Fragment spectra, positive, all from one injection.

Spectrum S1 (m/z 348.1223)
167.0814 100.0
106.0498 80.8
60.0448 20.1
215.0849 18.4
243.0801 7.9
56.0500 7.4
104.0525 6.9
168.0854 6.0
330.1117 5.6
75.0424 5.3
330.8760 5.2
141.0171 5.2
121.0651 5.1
Candidate ion formulas, none certain: C13H22N3O6S+, score 0.46. Low-mass fragments fit 121.0651 C8H9O+, 106.0498 C3H8NO3+, 60.0448 C2H6NO+, 56.0500 C3H6N+. Eluted at 0.6 min.

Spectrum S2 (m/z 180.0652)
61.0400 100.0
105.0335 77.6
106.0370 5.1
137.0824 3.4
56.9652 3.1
Composition C9H10NO3+; not identified further. Much of the strong signal is not assigned to this ion. Eluted at 0.7 min.

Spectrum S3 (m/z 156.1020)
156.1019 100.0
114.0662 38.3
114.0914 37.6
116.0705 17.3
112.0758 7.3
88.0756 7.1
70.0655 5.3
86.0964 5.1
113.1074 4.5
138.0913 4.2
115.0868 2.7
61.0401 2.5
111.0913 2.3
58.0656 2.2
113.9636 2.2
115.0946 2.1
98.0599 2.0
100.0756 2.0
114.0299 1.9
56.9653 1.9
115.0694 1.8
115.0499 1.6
Ion formula probably C8H14NO2+. Confidence 0.78. Eluted at 0.8 min.
Peak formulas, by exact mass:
m/z 156.1019 precursor
m/z 138.0913 C8H12NO+ (loss of H2O)
m/z 116.0705 C5H10NO2+ (loss of C3H4)
m/z 114.0914 C6H12NO+ (loss of C2H2O)
m/z 112.0758 C6H10NO+ (loss of C2H4O)
m/z 100.0756 C5H10NO+ (loss of C3H4O)
m/z 98.0599 C5H8NO+ (loss of C3H6O)
m/z 88.0756 C4H10NO+ (loss of C4H4O)
m/z 86.0964 C5H12N+ (loss of C3H2O2)
m/z 70.0655 C4H8N+ (loss of C4H6O2)
m/z 58.0656 C3H8N+ (loss of C5H6O2)

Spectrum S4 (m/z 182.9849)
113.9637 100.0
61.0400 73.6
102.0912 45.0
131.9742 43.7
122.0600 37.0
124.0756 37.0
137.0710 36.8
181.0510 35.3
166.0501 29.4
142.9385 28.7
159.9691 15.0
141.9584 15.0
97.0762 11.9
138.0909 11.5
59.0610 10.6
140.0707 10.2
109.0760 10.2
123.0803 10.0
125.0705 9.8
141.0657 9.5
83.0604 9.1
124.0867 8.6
Likely inorganic or metal-containing ion. This scan alone may not settle the call. Confidence 0.78. Eluted at 0.6 min.

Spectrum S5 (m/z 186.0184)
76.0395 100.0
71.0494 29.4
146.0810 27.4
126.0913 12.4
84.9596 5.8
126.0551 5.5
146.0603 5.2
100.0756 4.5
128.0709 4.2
Ion formula probably C10H4NO3+. May be an in-source fragment. Much of the strong signal is not assigned to this ion. Eluted at 0.5 min.

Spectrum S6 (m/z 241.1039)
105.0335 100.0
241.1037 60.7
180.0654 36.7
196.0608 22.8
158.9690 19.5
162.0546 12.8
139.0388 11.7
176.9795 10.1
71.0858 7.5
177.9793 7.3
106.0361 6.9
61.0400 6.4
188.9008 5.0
Ion C10H18NaO5+, likely [M+Na]+ of C10H18O5; structure open. This ion alone may not settle the call. Confidence 0.90. Eluted at 0.8 min.
Peak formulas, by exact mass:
m/z 241.1037 precursor
m/z 139.0388 C7H7O3+
m/z 105.0335 C7H5O+
m/z 71.0858 C5H11+

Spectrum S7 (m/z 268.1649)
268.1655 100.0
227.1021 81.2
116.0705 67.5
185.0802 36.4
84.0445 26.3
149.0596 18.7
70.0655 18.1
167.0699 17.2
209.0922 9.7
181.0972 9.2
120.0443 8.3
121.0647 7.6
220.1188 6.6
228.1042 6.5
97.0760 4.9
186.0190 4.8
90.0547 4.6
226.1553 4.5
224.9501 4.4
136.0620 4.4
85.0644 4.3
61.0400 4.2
Losses from the precursor: C3H9N to 209.0922. Low-mass fragments fit 121.0647 C8H9O+, 116.0705 C5H10NO2+, 97.0760 C5H9N2+, 90.0547 C3H8NO2+, 84.0445 C4H6NO+, 70.0655 C4H8N+. Often a marker: 84.0445 (glutamate or glutamine fragment), 70.0655 (proline immonium); isomers are possible. Eluted at 0.6 min.

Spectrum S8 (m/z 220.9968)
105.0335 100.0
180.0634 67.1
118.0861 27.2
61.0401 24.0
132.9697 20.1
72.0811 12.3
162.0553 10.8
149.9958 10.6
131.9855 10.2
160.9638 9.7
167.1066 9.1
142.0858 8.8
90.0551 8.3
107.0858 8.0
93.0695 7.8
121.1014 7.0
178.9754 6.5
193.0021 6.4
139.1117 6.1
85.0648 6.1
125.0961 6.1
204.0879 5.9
Likely iron adduct ion: FeC3H9N4O4+. This scan alone may not settle the call. Confidence 0.82. Eluted at 0.7 min.

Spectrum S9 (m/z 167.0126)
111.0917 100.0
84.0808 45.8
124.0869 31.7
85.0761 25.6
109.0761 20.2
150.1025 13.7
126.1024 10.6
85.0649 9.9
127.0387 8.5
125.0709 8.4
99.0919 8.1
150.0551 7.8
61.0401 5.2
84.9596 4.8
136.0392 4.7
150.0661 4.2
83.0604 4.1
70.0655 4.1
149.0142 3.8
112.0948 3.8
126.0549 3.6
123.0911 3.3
Unassigned. Eluted at 0.7 min.

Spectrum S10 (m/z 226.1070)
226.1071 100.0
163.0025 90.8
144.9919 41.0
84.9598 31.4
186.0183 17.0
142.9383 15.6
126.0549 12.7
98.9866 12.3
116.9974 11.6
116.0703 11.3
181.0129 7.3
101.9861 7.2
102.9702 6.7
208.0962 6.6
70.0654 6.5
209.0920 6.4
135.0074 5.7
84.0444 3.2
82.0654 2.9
Ion formula probably C11H16NO4+. This ion alone may not settle the call. Much of the strong signal is not assigned to this ion. Eluted at 0.6 min.

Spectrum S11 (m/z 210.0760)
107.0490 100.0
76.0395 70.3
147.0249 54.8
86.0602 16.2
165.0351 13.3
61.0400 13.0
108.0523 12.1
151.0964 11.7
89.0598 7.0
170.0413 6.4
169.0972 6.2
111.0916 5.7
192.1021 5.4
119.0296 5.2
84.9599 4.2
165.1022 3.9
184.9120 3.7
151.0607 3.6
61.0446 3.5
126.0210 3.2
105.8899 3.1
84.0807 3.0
Likely 4-Hydroxyphenylacetylglycine, O=C(O)CNC(=O)Cc1ccc(O)cc1 (C10H11NO4, [M+H]+). Likely class: Carboxylic acids and derivatives. Confidence 0.80. Eluted at 0.6 min.
Peak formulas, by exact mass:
m/z 107.0490 C7H7O+ hydroxybenzyl
m/z 89.0598 C4H9O2+
m/z 86.0602 C4H8NO+
m/z 76.0395 C2H6NO2+
Structure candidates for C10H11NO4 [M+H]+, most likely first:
4-Hydroxyphenylacetylglycine, O=C(O)CNC(=O)Cc1ccc(O)cc1, p=80%
something else, p=20%

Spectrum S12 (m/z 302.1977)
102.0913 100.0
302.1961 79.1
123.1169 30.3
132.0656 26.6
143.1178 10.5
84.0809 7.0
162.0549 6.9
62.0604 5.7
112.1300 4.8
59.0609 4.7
Tentatively CC1(C)CC(OC(=O)CCC(=O)O)CC(C)(C)N1CCO (C15H27NO5, [M+H]+). Confidence 0.54. Eluted at 0.6 min.
Peak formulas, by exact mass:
m/z 302.1961 precursor
m/z 162.0549 C9H8NO2+
m/z 132.0656 C5H10NO3+
m/z 123.1169 C9H15+
m/z 102.0913 C5H12NO+
m/z 84.0809 C5H10N+
m/z 62.0604 C2H8NO+
Structure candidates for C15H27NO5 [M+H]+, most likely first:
CC1(C)CC(OC(=O)CCC(=O)O)CC(C)(C)N1CCO, p=54%
CC1(C)CC(O)CC(C)(C)N1CCOC(=O)CCC(=O)O, p=7%
CCON1C(C)(C)CC(OC(=O)CCC(=O)O)CC1(C)C, p=3%
something else, p=36%

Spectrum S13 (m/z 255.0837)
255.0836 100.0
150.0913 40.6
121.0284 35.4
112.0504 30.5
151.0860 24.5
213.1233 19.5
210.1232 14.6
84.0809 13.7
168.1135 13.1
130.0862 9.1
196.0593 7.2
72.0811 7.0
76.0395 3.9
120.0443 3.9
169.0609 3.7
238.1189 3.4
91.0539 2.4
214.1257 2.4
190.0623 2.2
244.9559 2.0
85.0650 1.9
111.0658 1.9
Low-mass fragments fit 150.0913 C9H12NO+, 112.0504 C4H6N3O+, 91.0539 C7H7+, 84.0809 C5H10N+, 76.0395 C2H6NO2+, 72.0811 C4H10N+. Often a marker: 84.0809 (lysine or pipecolate immonium); isomers are possible. Eluted at 0.7 min.

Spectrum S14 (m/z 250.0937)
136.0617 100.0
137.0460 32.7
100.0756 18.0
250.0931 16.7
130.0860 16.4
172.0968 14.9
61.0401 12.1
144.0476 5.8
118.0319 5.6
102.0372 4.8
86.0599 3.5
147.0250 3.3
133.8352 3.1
Ion C10H12N5O3+, likely [M+H]+ of C10H11N5O3; structure open. Confidence 0.82. Eluted at 0.5 min.
Peak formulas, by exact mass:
m/z 250.0931 precursor
m/z 137.0460 C5H5N4O+
m/z 136.0617 C5H6N5+
Structure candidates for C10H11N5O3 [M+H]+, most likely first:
Nc1ncnc2c1ncn2C1OC(CO)C2OC21, p=11%
Nc1ncnc2c1ncn2C1C=C(O)C(CO)O1 (in silico), p=7%
Nc1ncnc2c1ncn2C1OC(CO)=CC1O, p=6%
2-(6-aminopurin-9-yl)-5-methylideneoxolane-3,4-diol, C=C1OC(n2cnc3c(N)ncnc32)C(O)C1O, p=3%
something else, p=73%

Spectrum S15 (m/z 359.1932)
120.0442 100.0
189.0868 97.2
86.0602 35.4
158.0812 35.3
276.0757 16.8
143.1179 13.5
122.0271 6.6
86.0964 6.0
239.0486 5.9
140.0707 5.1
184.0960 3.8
Low-mass fragments fit 158.0812 C7H12NO3+, 143.1179 C7H15N2O+, 140.0707 C7H10NO2+, 86.0964 C5H12N+, 86.0602 C4H8NO+. Eluted at 0.6 min.

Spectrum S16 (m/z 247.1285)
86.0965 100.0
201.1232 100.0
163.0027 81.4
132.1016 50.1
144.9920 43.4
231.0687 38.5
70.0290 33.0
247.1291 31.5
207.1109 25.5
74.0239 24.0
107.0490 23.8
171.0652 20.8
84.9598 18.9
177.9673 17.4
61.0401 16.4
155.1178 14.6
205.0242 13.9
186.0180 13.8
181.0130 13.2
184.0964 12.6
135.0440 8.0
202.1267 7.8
Ion C10H19N2O5+, likely [M+H]+ of C10H18N2O5; structure open. Likely class: Carboxylic acids and derivatives. Confidence 0.84. Eluted at 0.6 min.
Peak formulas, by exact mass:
m/z 247.1291 precursor
m/z 201.1232 C9H17N2O3+ (loss of CH2O2)
m/z 184.0964 C9H14NO3+ (loss of CH5NO2)
m/z 171.0652 C8H11O4+ (loss of C2H8N2O)
m/z 155.1178 C8H15N2O+ (loss of C2H4O4)
m/z 135.0440 C8H7O2+
m/z 132.1016 C6H14NO2+
m/z 107.0490 C7H7O+
m/z 86.0965 C5H12N+
m/z 74.0239 C2H4NO2+
m/z 70.0290 C3H4NO+
Structure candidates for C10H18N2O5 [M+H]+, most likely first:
Asp-Ile, CCC(C)C(NC(=O)C(N)CC(=O)O)C(=O)O, p=14%
Leu-Asp, CC(C)CC(N)C(=O)NC(CC(=O)O)C(=O)O, p=7%
beta-Aspartylleucine, CC(C)CC(NC(=O)CC(N)C(=O)O)C(=O)O, p=6%
something else, p=73%

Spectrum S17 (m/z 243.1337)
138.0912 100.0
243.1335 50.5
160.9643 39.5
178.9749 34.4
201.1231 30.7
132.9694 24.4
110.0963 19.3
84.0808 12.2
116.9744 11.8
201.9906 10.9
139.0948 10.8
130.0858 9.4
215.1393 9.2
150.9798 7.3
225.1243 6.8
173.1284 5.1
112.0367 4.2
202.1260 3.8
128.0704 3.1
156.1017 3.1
Tentatively Naepl, CC(=O)NC(CCCCNC=CC=O)C(=O)O (C11H18N2O4, [M+H]+). Likely class: Carboxylic acids and derivatives. Confidence 0.52. Eluted at 0.6 min.
Peak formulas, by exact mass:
m/z 243.1335 precursor
m/z 225.1243 C11H17N2O3+ (loss of H2O)
m/z 215.1393 C10H19N2O3+ (loss of CO)
m/z 201.1231 C9H17N2O3+ (loss of C2H2O)
m/z 173.1284 C8H17N2O2+ (loss of C3H2O2)
m/z 138.0912 C8H12NO+
m/z 130.0858 C6H12NO2+
m/z 110.0963 C7H12N+
m/z 84.0808 C5H10N+
Structure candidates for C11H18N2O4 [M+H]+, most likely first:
Naepl, CC(=O)NC(CCCCNC=CC=O)C(=O)O, p=52%
something else, p=48%

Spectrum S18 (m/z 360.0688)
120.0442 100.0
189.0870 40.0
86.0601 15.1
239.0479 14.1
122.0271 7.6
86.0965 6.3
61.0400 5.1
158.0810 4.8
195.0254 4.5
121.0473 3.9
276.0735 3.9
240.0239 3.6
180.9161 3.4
Candidate ion formulas, none certain: C13H18N3O5S2+, score 0.23. Low-mass fragments fit 86.0965 C5H12N+, 86.0601 C4H8NO+. Eluted at 0.6 min.

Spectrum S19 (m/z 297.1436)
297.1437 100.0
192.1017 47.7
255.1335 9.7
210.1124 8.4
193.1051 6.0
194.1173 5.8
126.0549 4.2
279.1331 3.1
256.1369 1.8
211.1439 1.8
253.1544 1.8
Ion C14H21N2O5+, likely [M+H]+ of C14H20N2O5; structure open. Likely class: Carboxylic acids and derivatives. Confidence 0.86. Eluted at 0.5 min.
Peak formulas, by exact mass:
m/z 297.1437 precursor
m/z 279.1331 C14H19N2O4+ (loss of H2O)
m/z 255.1335 C12H19N2O4+ (loss of C2H2O)
m/z 210.1124 C11H16NO3+ (loss of C3H5NO2)
m/z 194.1173 C11H16NO2+
m/z 192.1017 C11H14NO2+
m/z 126.0549 C6H8NO2+
Structure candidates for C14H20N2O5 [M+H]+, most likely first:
CC(=O)NC(CCCCn1cc(O)c(=O)cc1C)C(=O)O (in silico), p=10%
CC(=O)NC(CCCCn1ccc(=O)c(O)c1C)C(=O)O (in silico), p=5%
CC(=O)NC(CCCCNCC(=O)c1ccco1)C(=O)O (in silico), p=3%
something else, p=82%

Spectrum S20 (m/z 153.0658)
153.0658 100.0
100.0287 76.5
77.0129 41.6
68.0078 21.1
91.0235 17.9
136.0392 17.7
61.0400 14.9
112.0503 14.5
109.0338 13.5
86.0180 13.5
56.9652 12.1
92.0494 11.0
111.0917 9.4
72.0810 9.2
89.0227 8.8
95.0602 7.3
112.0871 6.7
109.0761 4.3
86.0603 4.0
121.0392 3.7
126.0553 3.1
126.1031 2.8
Ion C7H9N2O2+, likely [M+H]+ of C7H8N2O2; structure open. Eluted at 0.5 min.

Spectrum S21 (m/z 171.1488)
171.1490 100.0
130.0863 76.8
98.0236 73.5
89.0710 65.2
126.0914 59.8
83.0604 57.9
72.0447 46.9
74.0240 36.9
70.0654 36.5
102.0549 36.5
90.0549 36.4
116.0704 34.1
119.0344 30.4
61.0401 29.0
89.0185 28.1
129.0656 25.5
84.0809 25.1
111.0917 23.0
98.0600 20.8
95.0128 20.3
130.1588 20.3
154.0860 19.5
Ion formula probably C9H19N2O+. This scan alone may not settle the call. Eluted at 0.5 min.

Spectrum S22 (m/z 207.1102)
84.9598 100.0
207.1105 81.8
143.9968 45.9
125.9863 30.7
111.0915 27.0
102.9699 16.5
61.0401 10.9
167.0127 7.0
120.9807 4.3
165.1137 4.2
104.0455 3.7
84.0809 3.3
Composition C9H16N2NaO2+; not identified further. This ion alone may not settle the call. Much of the strong signal is not assigned to this ion. Eluted at 0.7 min.

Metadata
Sample origin: Rattus norvegicus
Acquired on: Q Exactive
Preparation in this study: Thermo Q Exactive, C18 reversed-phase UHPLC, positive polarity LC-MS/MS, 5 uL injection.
Sample: material: urine; method: C18 RP-UHPLC, Q Exactive, positive mode
